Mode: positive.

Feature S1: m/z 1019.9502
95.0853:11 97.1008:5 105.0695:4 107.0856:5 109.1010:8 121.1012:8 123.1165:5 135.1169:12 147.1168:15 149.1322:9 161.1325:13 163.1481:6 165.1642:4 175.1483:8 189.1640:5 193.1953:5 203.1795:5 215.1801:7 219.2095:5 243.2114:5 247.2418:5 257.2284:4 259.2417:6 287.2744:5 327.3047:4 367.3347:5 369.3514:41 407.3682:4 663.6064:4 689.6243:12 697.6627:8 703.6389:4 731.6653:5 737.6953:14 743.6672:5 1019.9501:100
C72H123O2+; most likely C72H122O2 as [M+H]+. No structure assigned. This scan alone may not settle the call. (p = 0.71). tR 29.5 min.
Ranked candidates for C72H122O2 [M+H]+: CC(C)CCCC(C)C1CCC2C3CC=C4CC(CCCCCCCCC=CCCCCCCCC(=O)OC5CCC6(C)C(=CCC7C6CCC6(C)C(C(C)CCCC(C)C)CCC76)C5)CCC4(C)C3CCC12C (0.25); other (0.75)
Assigned peaks: 95.0853: C7H11+; 97.1008: C7H13+; 105.0695: C8H9+; 107.0856: C8H11+; 109.1010: C8H13+; 121.1012: C9H13+; 123.1165: C9H15+; 135.1169: C10H15+; 147.1168: C11H15+; 149.1322: C11H17+; 161.1325: C12H17+; 163.1481: C12H19+; 165.1642: C12H21+; 175.1483: C13H19+; 189.1640: C14H21+; 193.1953: C14H25+; 203.1795: C15H23+; 215.1801: C16H23+; 219.2095: C16H27+; 243.2114: C18H27+; 247.2418: C18H31+; 259.2417: C19H31+; 287.2744: C21H35+; 327.3047: C24H39+; 367.3347: C27H43+; 369.3514: C27H45+; 407.3682: C30H47+; 663.6064: C46H79O2+; 689.6243: C48H81O2+; 697.6627: C51H85+; 703.6389: C49H83O2+; 737.6953: C54H89+; 743.6672: C52H87O2+; 1019.9501: C72H123O2+ precursor

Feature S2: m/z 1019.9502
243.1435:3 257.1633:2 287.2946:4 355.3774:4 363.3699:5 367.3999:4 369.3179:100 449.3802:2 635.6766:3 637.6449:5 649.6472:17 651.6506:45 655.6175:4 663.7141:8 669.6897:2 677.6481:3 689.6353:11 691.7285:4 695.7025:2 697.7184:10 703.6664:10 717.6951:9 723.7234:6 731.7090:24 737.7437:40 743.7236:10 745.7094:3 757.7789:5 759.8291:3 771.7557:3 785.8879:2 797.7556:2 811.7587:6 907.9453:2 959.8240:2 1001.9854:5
Tentative composition C72H123O2+. This scan alone may not settle the call. tR 29.5 min.

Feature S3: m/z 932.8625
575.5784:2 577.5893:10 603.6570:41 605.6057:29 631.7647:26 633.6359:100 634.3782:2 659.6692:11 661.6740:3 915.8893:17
Composition C59H114NO6+; not identified further. This scan alone may not settle the call. tR 29.5 min.

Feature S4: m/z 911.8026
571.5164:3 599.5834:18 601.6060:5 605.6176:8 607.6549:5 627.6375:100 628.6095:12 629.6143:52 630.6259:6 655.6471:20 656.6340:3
Tentative composition C59H107O6+. This scan alone may not settle the call. tR 29.5 min.

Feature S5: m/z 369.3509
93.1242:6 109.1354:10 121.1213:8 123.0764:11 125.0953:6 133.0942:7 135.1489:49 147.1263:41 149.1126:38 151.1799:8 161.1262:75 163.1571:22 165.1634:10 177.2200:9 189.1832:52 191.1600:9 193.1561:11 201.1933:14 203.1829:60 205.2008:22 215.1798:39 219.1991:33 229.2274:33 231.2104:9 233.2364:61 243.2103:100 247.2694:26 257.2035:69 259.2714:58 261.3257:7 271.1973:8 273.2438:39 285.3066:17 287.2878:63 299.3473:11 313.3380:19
Tentative composition C27H45+. Much of the strong signal is not assigned to this ion. tR 29.6 min.

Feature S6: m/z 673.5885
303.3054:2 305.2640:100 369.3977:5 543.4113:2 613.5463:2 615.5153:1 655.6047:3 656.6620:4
Composition C45H78NaO2+; not identified further. This scan alone may not settle the call. Much of the strong signal is not assigned to this ion. tR 29.6 min.

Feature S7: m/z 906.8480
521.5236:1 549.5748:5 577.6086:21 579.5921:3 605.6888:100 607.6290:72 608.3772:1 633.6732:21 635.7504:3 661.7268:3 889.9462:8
Tentative composition C57H112NO6+. This scan alone may not settle the call. tR 29.7 min.

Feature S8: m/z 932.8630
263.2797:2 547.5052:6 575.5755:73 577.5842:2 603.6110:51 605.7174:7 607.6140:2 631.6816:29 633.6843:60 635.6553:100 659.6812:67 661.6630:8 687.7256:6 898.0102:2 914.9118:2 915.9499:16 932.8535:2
Tentative composition C59H114NO6+. tR 29.7 min.

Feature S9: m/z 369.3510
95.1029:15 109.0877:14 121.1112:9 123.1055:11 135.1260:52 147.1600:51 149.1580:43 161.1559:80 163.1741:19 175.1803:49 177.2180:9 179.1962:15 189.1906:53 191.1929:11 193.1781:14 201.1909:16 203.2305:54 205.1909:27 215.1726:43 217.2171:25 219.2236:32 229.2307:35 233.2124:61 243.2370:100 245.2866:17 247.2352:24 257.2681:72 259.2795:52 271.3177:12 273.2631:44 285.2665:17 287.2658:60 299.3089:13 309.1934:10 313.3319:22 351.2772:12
Tentative composition C27H45+. This scan alone may not settle the call. Much of the strong signal is not assigned to this ion. tR 29.7 min.

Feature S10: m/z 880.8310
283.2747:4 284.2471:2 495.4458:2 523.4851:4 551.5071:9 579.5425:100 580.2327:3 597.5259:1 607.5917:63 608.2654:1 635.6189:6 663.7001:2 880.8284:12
Tentative composition C55H110NO6+. This scan alone may not settle the call. tR 29.7 min.

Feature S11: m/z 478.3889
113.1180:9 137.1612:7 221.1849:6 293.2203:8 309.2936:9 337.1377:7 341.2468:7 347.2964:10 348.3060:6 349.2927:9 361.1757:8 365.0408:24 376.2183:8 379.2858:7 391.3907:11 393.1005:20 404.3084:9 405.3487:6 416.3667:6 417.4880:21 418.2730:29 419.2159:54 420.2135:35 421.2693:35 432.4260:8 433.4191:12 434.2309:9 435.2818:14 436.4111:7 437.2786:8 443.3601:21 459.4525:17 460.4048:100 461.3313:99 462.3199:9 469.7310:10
Tentative composition C29H52NO4+. This scan alone may not settle the call. tR 29.8 min.

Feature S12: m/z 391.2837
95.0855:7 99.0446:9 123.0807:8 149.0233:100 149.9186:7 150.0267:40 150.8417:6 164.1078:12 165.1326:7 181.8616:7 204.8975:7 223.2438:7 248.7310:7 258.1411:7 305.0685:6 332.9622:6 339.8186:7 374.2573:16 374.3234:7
C24H39O4+; most likely C24H38O4 as [M+H]+. No structure assigned. Class: Benzene and substituted derivatives. (p = 0.80). tR 29.8 min.
Assigned peaks: 95.0855: C7H11+; 99.0446: C5H7O2+; 123.0807: C8H11O+; 149.0233: C8H5O3+

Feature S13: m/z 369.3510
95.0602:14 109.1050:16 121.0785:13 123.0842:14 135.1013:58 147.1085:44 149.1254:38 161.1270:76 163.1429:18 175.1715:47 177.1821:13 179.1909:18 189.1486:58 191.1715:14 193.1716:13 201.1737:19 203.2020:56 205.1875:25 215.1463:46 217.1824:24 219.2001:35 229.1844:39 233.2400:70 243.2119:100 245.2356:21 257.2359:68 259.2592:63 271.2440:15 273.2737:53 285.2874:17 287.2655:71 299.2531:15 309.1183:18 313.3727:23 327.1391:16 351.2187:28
Tentative composition C27H45+. This scan alone may not settle the call. Much of the strong signal is not assigned to this ion. tR 29.9 min.

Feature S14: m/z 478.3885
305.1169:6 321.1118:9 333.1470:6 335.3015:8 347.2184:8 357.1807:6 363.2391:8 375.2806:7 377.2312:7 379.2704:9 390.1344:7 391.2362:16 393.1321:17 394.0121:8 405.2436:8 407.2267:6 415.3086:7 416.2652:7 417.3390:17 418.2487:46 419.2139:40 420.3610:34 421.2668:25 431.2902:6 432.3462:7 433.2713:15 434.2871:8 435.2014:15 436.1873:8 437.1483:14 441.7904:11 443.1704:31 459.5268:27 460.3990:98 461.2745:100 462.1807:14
Tentative composition C29H52NO4+. tR 30.0 min.

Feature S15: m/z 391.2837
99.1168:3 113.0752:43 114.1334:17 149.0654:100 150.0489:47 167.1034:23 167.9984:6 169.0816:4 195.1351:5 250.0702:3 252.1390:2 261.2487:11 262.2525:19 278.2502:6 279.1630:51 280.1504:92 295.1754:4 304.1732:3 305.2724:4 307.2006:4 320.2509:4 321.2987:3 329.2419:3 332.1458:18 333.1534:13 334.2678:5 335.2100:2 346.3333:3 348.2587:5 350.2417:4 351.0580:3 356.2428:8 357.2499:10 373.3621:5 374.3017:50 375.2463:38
Tentative composition C24H39O4+. This scan alone may not settle the call. Much of the strong signal is not assigned to this ion. tR 30.0 min.

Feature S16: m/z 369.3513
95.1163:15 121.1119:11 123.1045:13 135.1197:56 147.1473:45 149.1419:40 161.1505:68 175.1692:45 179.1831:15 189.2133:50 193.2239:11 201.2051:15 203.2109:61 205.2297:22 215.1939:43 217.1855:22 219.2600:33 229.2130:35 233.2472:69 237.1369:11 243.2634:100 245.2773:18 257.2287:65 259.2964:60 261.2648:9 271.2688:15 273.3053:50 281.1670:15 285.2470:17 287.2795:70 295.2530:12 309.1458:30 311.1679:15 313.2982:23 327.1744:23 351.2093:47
Tentative composition C27H45+. This scan alone may not settle the call. Much of the strong signal is not assigned to this ion. tR 30.0 min.

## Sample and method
Organism or sample type: Homo sapiens
Mass spectrometer: LTQ Velos ETD
Sample: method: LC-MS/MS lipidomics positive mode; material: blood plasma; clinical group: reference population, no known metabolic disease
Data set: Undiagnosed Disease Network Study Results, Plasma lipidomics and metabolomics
